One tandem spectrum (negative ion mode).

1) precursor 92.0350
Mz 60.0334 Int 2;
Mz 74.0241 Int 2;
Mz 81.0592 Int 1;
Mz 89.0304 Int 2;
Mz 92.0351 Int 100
Best ion formula, uncertain: C2H6NO3-. Another ion of the same compound would help confirm this. Retention time: 17.8 min. Collision energy 40.

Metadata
Sample origin: Mus musculus
Acquired on: Thermo Q Exactive Orbitrap
Material: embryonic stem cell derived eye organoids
Genotype: wild type
Strain: Rx-GFP knock-in EB5 embryonic stem cell line
Extract: 80% methanol
Treatment: none (no isotopic labeling)
Sample metadata: chromatography: HILIC; XBridge BEH Amide (100 x 3.0mm, 3.5um)
Study: Natural abundance of isotopic metabolite detection in mouse eye orgnaoids.
Repository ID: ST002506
